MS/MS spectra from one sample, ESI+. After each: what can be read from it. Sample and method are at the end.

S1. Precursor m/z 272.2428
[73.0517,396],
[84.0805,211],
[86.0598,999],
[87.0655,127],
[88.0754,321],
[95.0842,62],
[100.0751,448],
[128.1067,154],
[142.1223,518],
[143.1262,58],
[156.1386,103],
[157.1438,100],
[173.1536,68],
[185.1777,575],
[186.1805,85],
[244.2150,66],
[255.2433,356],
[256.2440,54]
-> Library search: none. Ranked ion formulas (unconfirmed): C13H30N5O+, score 0.11. Small ions: 157.1438 C7H17N4+. Observed at 17.9 min.

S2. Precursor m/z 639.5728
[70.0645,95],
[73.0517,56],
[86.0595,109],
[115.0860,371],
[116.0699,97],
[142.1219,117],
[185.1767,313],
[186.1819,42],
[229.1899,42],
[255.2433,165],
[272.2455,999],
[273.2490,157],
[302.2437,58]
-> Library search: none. No formula scored well. Small ions: 116.0699 C5H10NO2+, 115.0860 C5H11N2O+, 86.0595 C4H8NO+, 70.0645 C4H8N+. Observed at 17.9 min.

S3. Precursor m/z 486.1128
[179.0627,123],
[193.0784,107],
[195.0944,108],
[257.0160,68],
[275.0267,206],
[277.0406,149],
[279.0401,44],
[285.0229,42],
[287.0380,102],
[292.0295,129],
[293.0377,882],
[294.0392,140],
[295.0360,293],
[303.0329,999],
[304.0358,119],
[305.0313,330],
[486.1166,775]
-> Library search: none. Ranked ion formulas (unconfirmed): C19H24N3O10S+, score 0.18. Observed at 18.1 min.

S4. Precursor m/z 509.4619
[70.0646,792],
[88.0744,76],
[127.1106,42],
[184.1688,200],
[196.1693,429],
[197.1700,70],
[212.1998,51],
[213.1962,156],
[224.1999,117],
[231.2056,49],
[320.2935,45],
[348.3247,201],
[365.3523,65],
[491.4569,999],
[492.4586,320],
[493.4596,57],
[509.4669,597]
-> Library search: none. Ranked ion formulas (unconfirmed): C31H61N2O3+, score 0.64. Top candidate: [M+H]+ of C31H60N2O3. If C31H61N2O3+: peaks explained: 491.4569 C31H59N2O2+, 365.3523 C23H45N2O+, 348.3247 C23H42NO+, 320.2935 C21H38NO+, 231.2056 C12H27N2O2+, 224.1999 C14H26NO+, 213.1962 C12H25N2O+, 212.1998 C13H26NO+, 196.1693 C12H22NO+, 184.1688 C11H22NO+, 70.0646 C4H8N+. Neutral losses: H2O to 491.4569. Observed at 17.3 min.

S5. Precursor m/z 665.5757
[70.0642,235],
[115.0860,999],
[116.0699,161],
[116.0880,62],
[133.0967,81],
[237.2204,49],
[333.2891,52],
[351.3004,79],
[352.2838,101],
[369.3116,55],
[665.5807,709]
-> C40H77N2O5+; most likely C40H76N2O5 as [M+H]+. No structure assigned. Likely class: Carboxylic acids and derivatives. (p = 0.98). Observed at 17.3 min.
Ranked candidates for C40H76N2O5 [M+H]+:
CCCCCCCCCCCCCC(CC(=O)NC(CCCN)C(=O)O)OC(=O)CCCCCCCCCC1CC1CCCCCC 0.30
CCCCCCCCCC=CCCCCCCCC(=O)OC(CCCCCCCC)CCCCCCC(=O)NC(CCCN)C(=O)O 0.12
CCCCCCC=CCCCCCCCC(=O)OC(CCCCCCCCCC)CCCCCCCC(=O)NC(CCCN)C(=O)O 0.03
not listed 0.55
Peak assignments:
665.5807 precursor
369.3116 C21H41N2O3+
352.2838 C21H38NO3+
351.3004 C21H39N2O2+
333.2891 C21H37N2O+
237.2204 C16H29O+
133.0967 C5H13N2O2+
116.0699 C5H10NO2+
115.0860 C5H11N2O+
70.0642 C4H8N+

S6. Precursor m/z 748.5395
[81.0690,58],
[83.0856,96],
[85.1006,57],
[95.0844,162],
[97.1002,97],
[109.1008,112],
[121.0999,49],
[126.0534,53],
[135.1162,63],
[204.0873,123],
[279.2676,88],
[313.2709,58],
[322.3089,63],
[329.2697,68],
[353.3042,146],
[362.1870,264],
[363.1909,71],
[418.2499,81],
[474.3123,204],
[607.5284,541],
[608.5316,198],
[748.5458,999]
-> Tentatively the lipid PS O-34:1 (C40H78NO9P, [M+H]+). (p = 0.54). Observed at 16.4 min.
Peak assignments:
748.5458 precursor
607.5284 C38H71O5+ (C2H8NO4P lost)
362.1870 C20H29NO3P+
353.3042 C22H41O3+
329.2697 C19H37O4+
322.3089 C21H40NO+
279.2676 C19H35O+
204.0873 C8H14NO5+
135.1162 C10H15+
109.1008 C8H13+
97.1002 C7H13+
85.1006 C6H13+
83.0856 C6H11+
81.0690 C6H9+

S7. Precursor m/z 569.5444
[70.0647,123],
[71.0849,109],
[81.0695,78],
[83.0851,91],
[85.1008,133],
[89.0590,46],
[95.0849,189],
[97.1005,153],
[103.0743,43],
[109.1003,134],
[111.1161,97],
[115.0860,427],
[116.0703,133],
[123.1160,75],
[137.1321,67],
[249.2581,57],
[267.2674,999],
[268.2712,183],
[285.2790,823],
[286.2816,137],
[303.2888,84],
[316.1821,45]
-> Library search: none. No formula scored well. Small ions: 137.1321 C10H17+, 123.1160 C9H15+, 116.0703 C5H10NO2+, 115.0860 C5H11N2O+, 111.1161 C8H15+, 109.1003 C8H13+, 97.1005 C7H13+, 95.0849 C7H11+, 85.1008 C6H13+, 83.0851 C6H11+, 81.0695 C6H9+, 71.0849 C5H11+, 70.0647 C4H8N+. Observed at 17.3 min.

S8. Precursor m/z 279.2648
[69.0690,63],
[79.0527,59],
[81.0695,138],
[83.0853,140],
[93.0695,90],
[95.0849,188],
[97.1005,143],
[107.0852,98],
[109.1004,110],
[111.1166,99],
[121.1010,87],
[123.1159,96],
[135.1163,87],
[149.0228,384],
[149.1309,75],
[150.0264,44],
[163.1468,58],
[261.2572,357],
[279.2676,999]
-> Composition C19H35O+; not identified further. (p = 1.00). Observed at 16.9 min.
Peak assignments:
279.2676 precursor
261.2572 C19H33+ (H2O lost)
135.1163 C10H15+ (C9H20O lost)
123.1159 C9H15+ (C10H20O lost)
121.1010 C9H13+ (C10H22O lost)
111.1166 C8H15+ (C11H20O lost)
109.1004 C8H13+ (C11H22O lost)
107.0852 C8H11+ (C11H24O lost)
97.1005 C7H13+ (C12H22O lost)
95.0849 C7H11+ (C12H24O lost)
93.0695 C7H9+ (C12H26O lost)
83.0853 C6H11+ (C13H24O lost)
81.0695 C6H9+ (C13H26O lost)
69.0690 C5H9+

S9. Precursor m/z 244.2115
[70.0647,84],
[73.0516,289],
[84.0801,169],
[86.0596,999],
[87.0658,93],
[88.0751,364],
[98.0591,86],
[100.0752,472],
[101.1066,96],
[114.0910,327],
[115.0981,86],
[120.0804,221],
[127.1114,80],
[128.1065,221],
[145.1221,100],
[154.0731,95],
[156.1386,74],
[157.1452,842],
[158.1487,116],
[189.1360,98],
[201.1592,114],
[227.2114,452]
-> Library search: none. Ranked ion formulas (unconfirmed): C11H26N5O+, score 0.20. Small ions: 101.1066 C5H13N2+. Observed at 17.0 min.

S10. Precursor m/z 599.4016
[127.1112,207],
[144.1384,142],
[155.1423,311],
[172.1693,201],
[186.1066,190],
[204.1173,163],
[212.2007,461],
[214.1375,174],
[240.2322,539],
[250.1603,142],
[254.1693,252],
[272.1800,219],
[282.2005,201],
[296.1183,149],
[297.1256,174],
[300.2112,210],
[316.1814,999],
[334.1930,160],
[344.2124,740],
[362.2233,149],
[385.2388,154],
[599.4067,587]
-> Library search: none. No formula scored well. Small ions: 144.1384 C8H18NO+. Observed at 17.9 min.

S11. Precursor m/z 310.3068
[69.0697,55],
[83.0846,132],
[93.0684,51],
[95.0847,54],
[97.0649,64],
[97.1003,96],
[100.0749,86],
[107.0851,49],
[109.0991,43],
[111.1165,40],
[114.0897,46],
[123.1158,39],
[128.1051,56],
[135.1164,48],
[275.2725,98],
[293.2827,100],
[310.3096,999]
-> C20H40NO+; most likely C20H39NO as [M+H]+. No structure assigned. (p = 0.81). Observed at 16.3 min.
Peak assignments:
310.3096 precursor
293.2827 C20H37O+ (NH3 lost)
275.2725 C20H35+ (H2O + NH3 lost)
135.1164 C10H15+ (C10H25NO lost)
123.1158 C9H15+ (C11H25NO lost)
111.1165 C8H15+ (C12H25NO lost)
107.0851 C8H11+
100.0749 C5H10NO+
97.1003 C7H13+
97.0649 C6H9O+
95.0847 C7H11+
83.0846 C6H11+
69.0697 C5H9+

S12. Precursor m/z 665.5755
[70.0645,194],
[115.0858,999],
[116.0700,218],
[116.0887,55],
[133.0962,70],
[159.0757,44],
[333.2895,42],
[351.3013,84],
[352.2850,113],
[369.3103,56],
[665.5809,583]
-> C40H77N2O5+; most likely C40H76N2O5 as [M+H]+. No structure assigned. Likely class: Carboxylic acids and derivatives. (p = 0.98). Observed at 18.1 min.
Ranked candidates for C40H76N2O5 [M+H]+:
CCCCCCCCCCCCCC(CC(=O)NC(CCCN)C(=O)O)OC(=O)CCCCCCCCCC1CC1CCCCCC 0.30
CCCCCCCCCC=CCCCCCCCC(=O)OC(CCCCCCCC)CCCCCCC(=O)NC(CCCN)C(=O)O 0.12
CCCCCCC=CCCCCCCCC(=O)OC(CCCCCCCCCC)CCCCCCCC(=O)NC(CCCN)C(=O)O 0.03
not listed 0.55
Peak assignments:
665.5809 precursor
369.3103 C21H41N2O3+
352.2850 C21H38NO3+
351.3013 C21H39N2O2+
333.2895 C21H37N2O+
159.0757 C6H11N2O3+
133.0962 C5H13N2O2+
116.0700 C5H10NO2+
115.0858 C5H11N2O+
70.0645 C4H8N+

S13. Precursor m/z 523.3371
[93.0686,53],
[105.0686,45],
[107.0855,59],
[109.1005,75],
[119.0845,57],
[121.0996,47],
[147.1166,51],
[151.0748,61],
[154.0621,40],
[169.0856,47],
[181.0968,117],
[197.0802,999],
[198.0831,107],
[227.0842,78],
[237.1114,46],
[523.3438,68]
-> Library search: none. No formula scored well. Small ions: 147.1166 C11H15+, 119.0845 C9H11+, 109.1005 C8H13+, 107.0855 C8H11+. Observed at 17.0 min.

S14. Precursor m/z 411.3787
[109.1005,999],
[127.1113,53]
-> Ion formula probably C26H51O3+. (p = 0.53). Observed at 17.8 min.
Peak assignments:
127.1113 C8H15O+
109.1005 C8H13+

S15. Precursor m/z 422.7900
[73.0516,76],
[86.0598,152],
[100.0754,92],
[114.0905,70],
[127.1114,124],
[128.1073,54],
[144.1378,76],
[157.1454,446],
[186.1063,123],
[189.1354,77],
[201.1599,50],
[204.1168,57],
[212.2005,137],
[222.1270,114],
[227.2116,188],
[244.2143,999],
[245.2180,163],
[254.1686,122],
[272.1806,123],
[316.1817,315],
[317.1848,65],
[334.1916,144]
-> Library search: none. No formula scored well. Small ions: 128.1073 C7H14NO+, 86.0598 C4H8NO+. Observed at 17.0 min.

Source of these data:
Source: Burkholderia
Acquired on: impact
Sample: strain: Burkholderia cenocepacia J2315 hmgA variant; genotype: hmgA variant; extract: ethyl acetate; time: 48 h; medium: LB
Study: Burkholderia trimethoprim LB
Repository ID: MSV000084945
